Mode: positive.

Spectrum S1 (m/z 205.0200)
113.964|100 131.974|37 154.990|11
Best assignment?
Likely inorganic or metal-containing ion. Confidence 0.80. Retention 7.7 min.

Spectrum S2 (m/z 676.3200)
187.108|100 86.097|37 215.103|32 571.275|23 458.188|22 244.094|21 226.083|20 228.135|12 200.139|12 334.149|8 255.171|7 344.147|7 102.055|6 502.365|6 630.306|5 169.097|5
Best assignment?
Small ions: 102.055 C4H8NO2+, 86.097 C5H12N+. Retention 1.7 min.

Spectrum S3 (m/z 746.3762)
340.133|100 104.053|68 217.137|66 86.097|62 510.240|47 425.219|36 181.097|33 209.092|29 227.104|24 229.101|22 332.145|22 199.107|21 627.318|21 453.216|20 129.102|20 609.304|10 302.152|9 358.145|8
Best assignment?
Small ions: 129.102 C6H13N2O+, 86.097 C5H12N+. Retention 2.3 min.

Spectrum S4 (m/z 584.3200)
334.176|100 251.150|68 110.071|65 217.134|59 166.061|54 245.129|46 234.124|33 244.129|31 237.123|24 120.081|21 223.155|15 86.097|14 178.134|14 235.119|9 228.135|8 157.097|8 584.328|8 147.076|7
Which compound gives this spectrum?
C29H42N7O6+; most likely C29H41N7O6 as [M+H]+. No structure assigned. Confidence 0.78. Retention 2.0 min.
Assigned peaks: m/z 86.097 C5H12N+ | m/z 110.071 C5H8N3+ | m/z 120.081 C8H10N+ | m/z 147.076 C5H11N2O3+ | m/z 157.097 C7H13N2O2+ | m/z 166.061 C7H8N3O2+ | m/z 178.134 C10H16N3+ | m/z 217.134 C13H17N2O+ | m/z 228.135 C10H18N3O3+ | m/z 234.124 C12H16N3O2+ | m/z 235.119 C11H15N4O2+ | m/z 237.123 C12H17N2O3+ | m/z 244.129 C10H18N3O4+ | m/z 245.129 C14H17N2O2+ | m/z 251.150 C12H19N4O2+
Possible structures for C29H41N7O6 [M+H]+ (probability): CCC(C)C(N)C(=O)NC(Cc1cnc[nH]1)C(=O)N1CCCC1C(=O)NC(Cc1ccccc1)C(=O)NC(C)C(=O)O (18%) | CC(C)CC(NC(=O)C(N)Cc1cnc[nH]1)C(=O)NC(Cc1ccccc1)C(=O)N1CCCC1C(=O)NC(C)C(=O)O (in silico) (3%) | something else (79%)

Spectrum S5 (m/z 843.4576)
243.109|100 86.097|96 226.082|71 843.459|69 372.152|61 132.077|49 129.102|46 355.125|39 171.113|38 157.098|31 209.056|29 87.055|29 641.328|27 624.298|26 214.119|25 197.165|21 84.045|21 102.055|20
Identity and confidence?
Small ions: 171.113 C8H15N2O2+, 157.098 C7H13N2O2+, 129.102 C6H13N2O+, 102.055 C4H8NO2+, 87.055 C3H7N2O+, 86.097 C5H12N+, 84.045 C4H6NO+. Retention 2.2 min.

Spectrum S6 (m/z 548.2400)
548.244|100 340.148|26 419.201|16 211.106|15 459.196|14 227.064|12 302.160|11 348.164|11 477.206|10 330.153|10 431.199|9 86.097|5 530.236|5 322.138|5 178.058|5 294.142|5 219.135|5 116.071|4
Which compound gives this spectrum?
Small ions: 116.071 C5H10NO2+, 86.097 C5H12N+. Retention 0.7 min.

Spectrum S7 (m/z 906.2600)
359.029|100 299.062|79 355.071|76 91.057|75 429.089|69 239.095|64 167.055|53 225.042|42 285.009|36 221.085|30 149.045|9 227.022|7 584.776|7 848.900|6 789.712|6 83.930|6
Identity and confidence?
Likely siloxane background ion. Confidence 0.95. Retention 6.0 min.

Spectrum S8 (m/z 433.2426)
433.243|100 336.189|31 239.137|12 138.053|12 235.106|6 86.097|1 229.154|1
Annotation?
[M+Na]+ of C20H34N4O5; a weak lead is CC(C)C(N)C(=O)NC(C(=O)N1CCCC1C(=O)N1CCCC1C(=O)O)C(C)C or something close to it. Class: Polypeptides. Confidence 0.66. Retention 1.5 min.
Assigned peaks: m/z 86.097 C5H12N+ | m/z 138.053 C5H9NNaO2+ | m/z 229.154 C11H21N2O3+ | m/z 235.106 C10H16N2NaO3+ | m/z 239.137 C10H20N2NaO3+ | m/z 336.189 C15H27N3NaO4+ | m/z 433.243 C20H34N4NaO5+ (precursor)
Possible structures for C20H34N4O5 [M+Na]+ (probability): CC(C)C(N)C(=O)NC(C(=O)N1CCCC1C(=O)N1CCCC1C(=O)O)C(C)C (66%) | something else (34%)

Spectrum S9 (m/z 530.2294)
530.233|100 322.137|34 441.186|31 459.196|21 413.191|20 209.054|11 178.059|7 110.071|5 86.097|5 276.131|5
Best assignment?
Small ions: 110.071 C5H8N3+, 86.097 C5H12N+. Retention 1.6 min.

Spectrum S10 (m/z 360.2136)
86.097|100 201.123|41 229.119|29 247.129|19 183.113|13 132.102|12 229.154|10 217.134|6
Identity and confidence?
[M+H]+ of C16H29N3O6; a weak lead is Leu-Asp-Ile, CCC(C)C(NC(=O)C(CC(=O)O)NC(=O)C(N)CC(C)C)C(=O)O or something close to it. Confidence 0.51. Retention 2.2 min.
Assigned peaks: m/z 86.097 C5H12N+ | m/z 132.102 C6H14NO2+ | m/z 183.113 C9H15N2O2+ | m/z 201.123 C9H17N2O3+ | m/z 217.134 C13H17N2O+ | m/z 229.119 C10H17N2O4+ | m/z 229.154 C11H21N2O3+ | m/z 247.129 C10H19N2O5+
Possible structures for C16H29N3O6 [M+H]+ (probability): Ile-Asp-Ile, CCC(C)C(N)C(=O)NC(CC(=O)O)C(=O)NC(C(=O)O)C(C)CC (13%) | Leu-Asp-Ile, CCC(C)C(NC(=O)C(CC(=O)O)NC(=O)C(N)CC(C)C)C(=O)O (8%) | Ile-Asp-Leu, CCC(C)C(N)C(=O)NC(CC(=O)O)C(=O)NC(CC(C)C)C(=O)O (6%) | Leu-Asp-Leu, CC(C)CC(N)C(=O)NC(CC(=O)O)C(=O)NC(CC(C)C)C(=O)O (6%) | something else (67%)

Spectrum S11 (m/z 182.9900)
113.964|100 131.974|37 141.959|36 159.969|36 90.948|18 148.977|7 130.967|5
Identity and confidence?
Likely inorganic or metal-containing ion. Confidence 0.80. Retention 8.9 min.

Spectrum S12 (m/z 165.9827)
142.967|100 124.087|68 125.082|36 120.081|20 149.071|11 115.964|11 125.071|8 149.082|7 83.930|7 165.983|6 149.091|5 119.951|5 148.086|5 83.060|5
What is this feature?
Likely inorganic or metal-containing ion. Confidence 0.80. Retention 7.7 min.

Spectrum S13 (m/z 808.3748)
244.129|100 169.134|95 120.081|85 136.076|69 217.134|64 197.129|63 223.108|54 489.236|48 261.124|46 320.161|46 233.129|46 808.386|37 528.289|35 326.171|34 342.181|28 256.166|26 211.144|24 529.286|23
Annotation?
Small ions: 169.134 C9H17N2O+, 136.076 C8H10NO+, 120.081 C8H10N+. Retention 2.6 min.

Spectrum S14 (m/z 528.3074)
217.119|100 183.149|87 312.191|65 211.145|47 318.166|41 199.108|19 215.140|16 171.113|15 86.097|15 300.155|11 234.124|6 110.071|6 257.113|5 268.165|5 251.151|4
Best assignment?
Ranked ion formulas (unconfirmed): C29H42N3O6+ (93% of fragment height). Small ions: 171.113 C8H15N2O2+, 110.071 C5H8N3+, 86.097 C5H12N+. Retention 1.5 min.

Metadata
Acquired on: Q Exactive
Preparation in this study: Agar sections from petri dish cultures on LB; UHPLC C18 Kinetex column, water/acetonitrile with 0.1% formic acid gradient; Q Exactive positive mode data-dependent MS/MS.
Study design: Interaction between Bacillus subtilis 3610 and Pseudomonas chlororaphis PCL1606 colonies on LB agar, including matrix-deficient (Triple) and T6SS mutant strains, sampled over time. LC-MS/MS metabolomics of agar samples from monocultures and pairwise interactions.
Run type: medium control
Medium: LB agar
Study: Pseud Bac timecourse 2
